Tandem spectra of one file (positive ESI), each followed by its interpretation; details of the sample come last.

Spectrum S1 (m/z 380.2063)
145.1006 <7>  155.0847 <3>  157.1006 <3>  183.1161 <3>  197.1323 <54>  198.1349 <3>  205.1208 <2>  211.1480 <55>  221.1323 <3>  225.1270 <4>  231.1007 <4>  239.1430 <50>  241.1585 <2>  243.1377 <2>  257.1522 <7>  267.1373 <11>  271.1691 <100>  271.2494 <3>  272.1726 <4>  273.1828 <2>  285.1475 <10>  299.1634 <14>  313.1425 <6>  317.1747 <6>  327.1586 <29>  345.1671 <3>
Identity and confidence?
Likely formula C20H26O6 ([M+NH4]+, ion C20H30NO6+). RT 116 s.
Peak formulas, by exact mass: 327.1586 C20H23O4+ (2 H2O + NH3 lost) | 317.1747 C19H25O4+ (CH5NO2 lost) | 313.1425 C19H21O4+ (CH9NO2 lost) | 299.1634 C19H23O3+ (CH7NO3 lost) | 285.1475 C18H21O3+ (C2H9NO3 lost) | 271.1691 C18H23O2+ (C2H7NO4 lost) | 267.1373 C18H19O2+ (C2H11NO4 lost) | 257.1522 C17H21O2+ (C3H9NO4 lost) | 239.1430 C17H19O+ (C3H11NO5 lost) | 211.1480 C16H19+ (C4H11NO6 lost) | 197.1323 C15H17+ (C5H13NO6 lost) | 145.1006 C11H13+

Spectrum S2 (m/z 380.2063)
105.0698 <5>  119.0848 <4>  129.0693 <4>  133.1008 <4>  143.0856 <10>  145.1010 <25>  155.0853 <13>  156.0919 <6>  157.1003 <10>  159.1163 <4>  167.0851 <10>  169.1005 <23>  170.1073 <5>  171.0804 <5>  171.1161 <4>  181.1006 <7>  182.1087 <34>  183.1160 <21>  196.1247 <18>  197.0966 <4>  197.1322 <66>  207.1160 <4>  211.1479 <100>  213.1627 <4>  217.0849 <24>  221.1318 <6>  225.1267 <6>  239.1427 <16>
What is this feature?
Ion formula probably C20H30NO6+. RT 116 s.
Peak formulas, by exact mass: 239.1427 C17H19O+ (C3H11NO5 lost) | 221.1318 C17H17+ (C3H13NO6 lost) | 217.0849 C13H13O3+ (C7H17NO3 lost) | 211.1479 C16H19+ (C4H11NO6 lost) | 207.1160 C16H15+ (C4H15NO6 lost) | 197.1322 C15H17+ (C5H13NO6 lost) | 197.0966 C14H13O+ (C6H17NO5 lost) | 196.1247 C15H16+• | 183.1160 C14H15+ (C6H15NO6 lost) | 182.1087 C14H14+• | 181.1006 C14H13+ (C6H17NO6 lost) | 171.0804 C12H11O+ | 169.1005 C13H13+ | 167.0851 C13H11+ | 159.1163 C12H15+ | 157.1003 C12H13+ | 155.0853 C12H11+ | 145.1010 C11H13+ | 143.0856 C11H11+ | 133.1008 C10H13+ | 129.0693 C10H9+ | 119.0848 C9H11+ | 105.0698 C8H9+

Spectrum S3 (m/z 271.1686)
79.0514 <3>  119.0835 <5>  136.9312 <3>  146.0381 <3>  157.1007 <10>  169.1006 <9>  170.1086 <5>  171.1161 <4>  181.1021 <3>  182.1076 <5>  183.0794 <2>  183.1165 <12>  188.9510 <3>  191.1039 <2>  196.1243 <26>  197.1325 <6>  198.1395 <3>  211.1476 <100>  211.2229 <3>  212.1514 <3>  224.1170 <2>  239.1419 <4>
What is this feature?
Ion formula probably C18H23O2+. RT 116 s.
Peak formulas, by exact mass: 211.1476 C16H19+ (C2H4O2 lost) | 197.1325 C15H17+ (C3H6O2 lost) | 196.1243 C15H16+• | 183.1165 C14H15+ (C4H8O2 lost) | 169.1006 C13H13+ (C5H10O2 lost) | 157.1007 C12H13+ (C6H10O2 lost)

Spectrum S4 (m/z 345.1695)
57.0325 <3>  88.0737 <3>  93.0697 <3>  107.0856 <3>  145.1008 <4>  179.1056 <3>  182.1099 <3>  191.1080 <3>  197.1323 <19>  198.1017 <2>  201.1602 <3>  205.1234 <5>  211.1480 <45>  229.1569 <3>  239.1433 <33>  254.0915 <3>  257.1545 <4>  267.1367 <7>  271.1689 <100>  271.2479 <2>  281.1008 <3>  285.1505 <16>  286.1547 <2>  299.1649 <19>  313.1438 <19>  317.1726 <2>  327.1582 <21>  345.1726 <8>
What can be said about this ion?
Ion formula probably C20H25O5+. RT 117 s.
Peak formulas, by exact mass: 327.1582 C20H23O4+ (H2O lost) | 313.1438 C19H21O4+ (CH4O lost) | 299.1649 C19H23O3+ (CH2O2 lost) | 271.1689 C18H23O2+ (C2H2O3 lost) | 267.1367 C18H19O2+ (C2H6O3 lost) | 239.1433 C17H19O+ (C3H6O4 lost) | 211.1480 C16H19+ (C4H6O5 lost) | 197.1323 C15H17+ (C5H8O5 lost)

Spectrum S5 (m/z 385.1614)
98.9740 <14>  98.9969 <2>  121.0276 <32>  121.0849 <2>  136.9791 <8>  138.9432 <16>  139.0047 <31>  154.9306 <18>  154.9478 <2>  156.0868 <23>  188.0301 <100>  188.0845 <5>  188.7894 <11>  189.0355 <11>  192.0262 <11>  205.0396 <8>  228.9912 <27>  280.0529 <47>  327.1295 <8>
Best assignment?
Ion formula probably C20H26NaO6+. This scan alone may not settle the call. Some main peaks are unassigned, so the spectrum may be mixed. RT 118 s.

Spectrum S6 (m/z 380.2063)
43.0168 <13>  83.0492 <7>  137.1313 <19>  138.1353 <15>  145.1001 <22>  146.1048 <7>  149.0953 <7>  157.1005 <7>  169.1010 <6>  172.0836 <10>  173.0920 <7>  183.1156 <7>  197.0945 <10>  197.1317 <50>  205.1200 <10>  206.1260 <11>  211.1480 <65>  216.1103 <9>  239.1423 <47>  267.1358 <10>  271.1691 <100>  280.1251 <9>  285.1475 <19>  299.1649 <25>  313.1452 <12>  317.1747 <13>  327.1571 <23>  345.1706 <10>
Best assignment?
Likely formula C20H26O6 ([M+NH4]+, ion C20H30NO6+). RT 119 s.
Peak formulas, by exact mass: 345.1706 C20H25O5+ (H2O + NH3 lost) | 327.1571 C20H23O4+ (2 H2O + NH3 lost) | 317.1747 C19H25O4+ (CH5NO2 lost) | 299.1649 C19H23O3+ (CH7NO3 lost) | 285.1475 C18H21O3+ (C2H9NO3 lost) | 271.1691 C18H23O2+ (C2H7NO4 lost) | 267.1358 C18H19O2+ (C2H11NO4 lost) | 239.1423 C17H19O+ (C3H11NO5 lost) | 211.1480 C16H19+ (C4H11NO6 lost) | 205.1200 C13H17O2+ (C7H13NO4 lost) | 197.1317 C15H17+ (C5H13NO6 lost) | 197.0945 C14H13O+ (C6H17NO5 lost) | 183.1156 C14H15+ (C6H15NO6 lost) | 169.1010 C13H13+ | 157.1005 C12H13+ | 149.0953 C10H13O+ | 145.1001 C11H13+ | 137.1313 C10H17+ | 83.0492 C5H7O+ | 43.0168 C2H3O+

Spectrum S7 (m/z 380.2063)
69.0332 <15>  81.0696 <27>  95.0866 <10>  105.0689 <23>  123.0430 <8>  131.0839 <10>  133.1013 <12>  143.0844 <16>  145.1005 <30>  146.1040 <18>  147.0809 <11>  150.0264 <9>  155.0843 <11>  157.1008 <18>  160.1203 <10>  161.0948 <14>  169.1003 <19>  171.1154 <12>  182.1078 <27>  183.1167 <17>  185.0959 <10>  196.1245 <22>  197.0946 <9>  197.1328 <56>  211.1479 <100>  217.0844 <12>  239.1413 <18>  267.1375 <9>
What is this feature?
Ion formula probably C20H30NO6+. RT 119 s.
Peak formulas, by exact mass: 267.1375 C18H19O2+ (C2H11NO4 lost) | 239.1413 C17H19O+ (C3H11NO5 lost) | 217.0844 C13H13O3+ (C7H17NO3 lost) | 211.1479 C16H19+ (C4H11NO6 lost) | 197.1328 C15H17+ (C5H13NO6 lost) | 197.0946 C14H13O+ (C6H17NO5 lost) | 196.1245 C15H16+• | 185.0959 C13H13O+ (C7H17NO5 lost) | 183.1167 C14H15+ (C6H15NO6 lost) | 182.1078 C14H14+• | 171.1154 C13H15+ | 169.1003 C13H13+ | 161.0948 C11H13O+ | 157.1008 C12H13+ | 155.0843 C12H11+ | 147.0809 C10H11O+ | 145.1005 C11H13+ | 143.0844 C11H11+ | 133.1013 C10H13+ | 131.0839 C10H11+ | 123.0430 C7H7O2+ | 105.0689 C8H9+ | 81.0696 C6H9+ | 69.0332 C4H5O+

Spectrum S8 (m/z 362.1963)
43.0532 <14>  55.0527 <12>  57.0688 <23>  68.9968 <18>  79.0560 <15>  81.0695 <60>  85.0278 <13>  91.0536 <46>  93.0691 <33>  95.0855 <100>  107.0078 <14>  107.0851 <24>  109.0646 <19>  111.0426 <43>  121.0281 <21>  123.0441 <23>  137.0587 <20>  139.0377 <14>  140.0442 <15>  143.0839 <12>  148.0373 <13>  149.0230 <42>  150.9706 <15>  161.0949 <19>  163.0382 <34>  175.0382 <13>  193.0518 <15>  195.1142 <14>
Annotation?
Likely formula C20H27NO5 ([M+H]+, ion C20H28NO5+). RT 121 s.
Peak formulas, by exact mass: 193.0518 C13H7NO+• | 175.0382 C10H7O3+ (C10H21NO2 lost) | 163.0382 C9H7O3+ (C11H21NO2 lost) | 161.0949 C11H13O+ | 149.0230 C8H5O3+ | 143.0839 C11H11+ | 139.0377 C7H7O3+ | 137.0587 C8H9O2+ | 123.0441 C7H7O2+ | 121.0281 C7H5O2+ | 111.0426 C6H7O2+ | 109.0646 C7H9O+ | 107.0851 C8H11+ | 95.0855 C7H11+ | 93.0691 C7H9+ | 91.0536 C7H7+ | 85.0278 C4H5O2+ | 81.0695 C6H9+ | 68.9968 C3HO2+ | 57.0688 C4H9+ | 43.0532 C3H7+

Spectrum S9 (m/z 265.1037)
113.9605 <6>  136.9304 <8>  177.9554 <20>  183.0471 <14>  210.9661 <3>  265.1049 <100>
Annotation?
Ion formula probably C12H18NaO5+. This scan alone may not settle the call. RT 121 s.

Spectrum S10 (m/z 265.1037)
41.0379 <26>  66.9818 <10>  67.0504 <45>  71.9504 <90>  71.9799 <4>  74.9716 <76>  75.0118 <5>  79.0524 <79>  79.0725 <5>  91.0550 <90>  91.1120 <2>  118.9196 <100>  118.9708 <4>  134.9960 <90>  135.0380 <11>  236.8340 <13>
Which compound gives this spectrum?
Ion formula probably C12H18NaO5+. This scan alone may not settle the call. Some main peaks are unassigned, so the spectrum may be mixed. RT 122 s.

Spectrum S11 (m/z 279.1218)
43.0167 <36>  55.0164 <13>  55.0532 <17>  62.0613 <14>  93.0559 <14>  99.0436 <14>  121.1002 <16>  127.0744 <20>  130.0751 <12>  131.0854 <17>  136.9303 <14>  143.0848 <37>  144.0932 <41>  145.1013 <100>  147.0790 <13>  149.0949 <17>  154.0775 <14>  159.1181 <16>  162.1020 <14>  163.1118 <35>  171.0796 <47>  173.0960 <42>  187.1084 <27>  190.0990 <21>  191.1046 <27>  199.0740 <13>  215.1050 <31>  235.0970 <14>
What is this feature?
Likely formula C15H18O5 ([M+H]+, ion C15H19O5+). RT 122 s.
Peak formulas, by exact mass: 235.0970 C13H15O4+ (C2H4O lost) | 215.1050 C14H15O2+ (CH2O2 + H2O lost) | 199.0740 C13H11O2+ (C2H8O3 lost) | 191.1046 C12H15O2+ (C3H4O3 lost) | 190.0990 C12H14O2+• | 173.0960 C12H13O+ (C3H6O4 lost) | 171.0796 C12H11O+ (C3H8O4 lost) | 163.1118 C11H15O+ (C4H4O4 lost) | 162.1020 C11H14O+• | 154.0775 C12H10+• | 149.0949 C10H13O+ (C5H6O4 lost) | 147.0790 C10H11O+ (C5H8O4 lost) | 145.1013 C11H13+ (C4H6O5 lost) | 144.0932 C11H12+• | 143.0848 C11H11+ (C4H8O5 lost) | 131.0854 C10H11+ (C5H8O5 lost) | 127.0744 C7H11O2+ (C8H8O3 lost) | 121.1002 C9H13+ (C6H6O5 lost) | 99.0436 C5H7O2+ (C10H12O3 lost) | 55.0532 C4H7+ | 55.0164 C3H3O+ | 43.0167 C2H3O+

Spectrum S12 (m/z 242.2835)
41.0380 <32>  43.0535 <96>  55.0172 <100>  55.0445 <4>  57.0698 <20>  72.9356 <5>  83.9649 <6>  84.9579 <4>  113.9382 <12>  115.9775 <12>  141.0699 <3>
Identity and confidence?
Composition C16H36N+; not identified further. This scan alone may not settle the call. RT 122 s.
Peak formulas, by exact mass: 57.0698 C4H9+ (C12H27N lost) | 43.0535 C3H7+ (C13H29N lost) | 41.0380 C3H5+

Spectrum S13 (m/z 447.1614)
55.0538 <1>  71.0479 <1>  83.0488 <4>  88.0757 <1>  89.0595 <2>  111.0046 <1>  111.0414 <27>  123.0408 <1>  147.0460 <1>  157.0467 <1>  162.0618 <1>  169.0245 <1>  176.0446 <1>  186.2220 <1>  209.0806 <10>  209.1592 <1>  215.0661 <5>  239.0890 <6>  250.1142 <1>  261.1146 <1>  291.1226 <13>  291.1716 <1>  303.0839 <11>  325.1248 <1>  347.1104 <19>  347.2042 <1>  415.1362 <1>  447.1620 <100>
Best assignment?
Likely formula C21H28O9 ([M+Na]+, ion C21H28NaO9+). RT 123 s.
Peak formulas, by exact mass: 447.1620 C21H28NaO9+ precursor | 291.1226 C16H19O5+ (C5H9NaO4 lost) | 215.0661 C11H12NaO3+ | 209.0806 C11H13O4+ | 169.0245 C9H6NaO2+ | 123.0408 C5H8NaO2+ | 111.0414 C4H8NaO2+ | 89.0595 C4H9O2+ | 83.0488 C5H7O+ | 71.0479 C4H7O+ | 55.0538 C4H7+
Ranked candidates for C21H28O9 [M+Na]+: CC=C(C)C(=O)OC(c1cc(OC)c2c(c1)OCO2)C(C)OC(=O)C(C)(O)C(C)O (in silico): 16% | none of these: 84%

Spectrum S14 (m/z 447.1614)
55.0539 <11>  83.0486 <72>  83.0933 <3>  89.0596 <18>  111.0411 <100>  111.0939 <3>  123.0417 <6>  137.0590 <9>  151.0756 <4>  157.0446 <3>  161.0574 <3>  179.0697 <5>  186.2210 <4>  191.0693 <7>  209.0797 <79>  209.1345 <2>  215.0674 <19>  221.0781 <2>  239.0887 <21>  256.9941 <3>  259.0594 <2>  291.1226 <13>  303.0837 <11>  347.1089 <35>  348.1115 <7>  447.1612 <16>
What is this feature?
Likely formula C21H28O9 ([M+Na]+, ion C21H28NaO9+). RT 123 s.
Peak formulas, by exact mass: 447.1612 C21H28NaO9+ precursor | 291.1226 C16H19O5+ (C5H9NaO4 lost) | 215.0674 C11H12NaO3+ | 209.0797 C11H13O4+ | 191.0693 C11H11O3+ | 179.0697 C10H11O3+ | 151.0756 C9H11O2+ | 137.0590 C8H9O2+ | 123.0417 C5H8NaO2+ | 111.0411 C4H8NaO2+ | 89.0596 C4H9O2+ | 83.0486 C5H7O+ | 55.0539 C4H7+
Ranked candidates for C21H28O9 [M+Na]+: CC=C(C)C(=O)OC(c1cc(OC)c2c(c1)OCO2)C(C)OC(=O)C(C)(O)C(C)O (in silico): 16% | none of these: 84%

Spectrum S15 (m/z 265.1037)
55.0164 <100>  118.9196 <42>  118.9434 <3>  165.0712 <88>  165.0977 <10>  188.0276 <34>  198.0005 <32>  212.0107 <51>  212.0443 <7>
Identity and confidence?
Ion formula probably C12H18NaO5+. This scan alone may not settle the call. Some main peaks are unassigned, so the spectrum may be mixed. RT 124 s.

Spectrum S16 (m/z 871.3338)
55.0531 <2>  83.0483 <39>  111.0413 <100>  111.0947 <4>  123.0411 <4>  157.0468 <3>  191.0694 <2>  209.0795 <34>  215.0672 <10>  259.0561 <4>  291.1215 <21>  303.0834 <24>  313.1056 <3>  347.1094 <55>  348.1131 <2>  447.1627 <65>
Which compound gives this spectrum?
Ion formula probably C42H56NaO18+. Class: Benzodioxoles. RT 124 s.
Peak formulas, by exact mass: 291.1215 C16H19O5+ | 215.0672 C11H12NaO3+ | 209.0795 C11H13O4+ | 123.0411 C5H8NaO2+ | 111.0413 C4H8NaO2+ | 83.0483 C5H7O+

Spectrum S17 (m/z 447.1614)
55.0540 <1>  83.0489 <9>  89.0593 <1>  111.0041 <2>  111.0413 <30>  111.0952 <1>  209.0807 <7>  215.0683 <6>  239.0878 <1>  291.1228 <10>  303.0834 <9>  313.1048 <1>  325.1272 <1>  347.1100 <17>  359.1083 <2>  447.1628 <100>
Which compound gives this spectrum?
Likely formula C21H28O9 ([M+Na]+, ion C21H28NaO9+). RT 125 s.
Peak formulas, by exact mass: 447.1628 C21H28NaO9+ precursor | 291.1228 C16H19O5+ (C5H9NaO4 lost) | 239.0878 C10H16NaO5+ | 209.0807 C11H13O4+ | 111.0413 C4H8NaO2+ | 111.0041 C3H4NaO3+ | 83.0489 C5H7O+ | 55.0540 C4H7+
Ranked candidates for C21H28O9 [M+Na]+: CC=C(C)C(=O)OC(c1cc(OC)c2c(c1)OCO2)C(C)OC(=O)C(C)(O)C(C)O (in silico): 16% | none of these: 84%

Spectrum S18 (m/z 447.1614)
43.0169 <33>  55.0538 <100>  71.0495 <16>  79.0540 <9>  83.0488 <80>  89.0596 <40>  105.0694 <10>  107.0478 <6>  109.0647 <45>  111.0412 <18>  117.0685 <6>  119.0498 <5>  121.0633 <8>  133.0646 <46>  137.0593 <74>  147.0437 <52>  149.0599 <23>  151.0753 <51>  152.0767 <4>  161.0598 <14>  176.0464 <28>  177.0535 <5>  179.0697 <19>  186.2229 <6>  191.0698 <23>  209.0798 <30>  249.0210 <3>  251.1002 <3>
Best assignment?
Likely formula C21H28O9 ([M+Na]+, ion C21H28NaO9+). RT 125 s.
Peak formulas, by exact mass: 209.0798 C11H13O4+ | 191.0698 C11H11O3+ | 179.0697 C10H11O3+ | 177.0535 C10H9O3+ | 176.0464 C10H8O3+• | 161.0598 C10H9O2+ | 151.0753 C9H11O2+ | 149.0599 C9H9O2+ | 147.0437 C9H7O2+ | 137.0593 C8H9O2+ | 133.0646 C9H9O+ | 121.0633 C8H9O+ | 119.0498 C8H7O+ | 117.0685 C9H9+ | 111.0412 C4H8NaO2+ | 109.0647 C7H9O+ | 107.0478 C7H7O+ | 105.0694 C8H9+ | 89.0596 C4H9O2+ | 83.0488 C5H7O+ | 79.0540 C6H7+ | 71.0495 C4H7O+ | 55.0538 C4H7+ | 43.0169 C2H3O+

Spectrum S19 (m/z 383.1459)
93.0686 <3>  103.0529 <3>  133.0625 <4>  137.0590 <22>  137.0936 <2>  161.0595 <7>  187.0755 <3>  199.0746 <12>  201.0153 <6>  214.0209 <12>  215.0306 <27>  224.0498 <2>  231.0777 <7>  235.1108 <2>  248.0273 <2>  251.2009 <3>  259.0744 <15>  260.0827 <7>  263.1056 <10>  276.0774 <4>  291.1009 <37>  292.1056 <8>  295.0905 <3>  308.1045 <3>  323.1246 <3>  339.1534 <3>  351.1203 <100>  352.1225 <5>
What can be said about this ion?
Ion formula probably C20H24NaO6+. This scan alone may not settle the call. RT 126 s.
Peak formulas, by exact mass: 351.1203 C19H20NaO5+ (CH4O lost) | 291.1009 C19H15O3+ (CH9NaO3 lost) | 263.1056 C18H15O2+ (C2H9NaO4 lost) | 259.0744 C18H11O2+ (C2H13NaO4 lost) | 215.0306 C10H8NaO4+ (C10H16O2 lost) | 201.0153 C9H6NaO4+ (C11H18O2 lost) | 199.0746 C13H11O2+ (C7H13NaO4 lost) | 161.0595 C10H9O2+ | 137.0590 C8H9O2+ | 133.0625 C7H10NaO+

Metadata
Source: Thapsia garganica
Preparation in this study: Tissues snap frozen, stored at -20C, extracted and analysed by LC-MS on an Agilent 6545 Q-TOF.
Title: Thapsia Chemical Defense
Tags: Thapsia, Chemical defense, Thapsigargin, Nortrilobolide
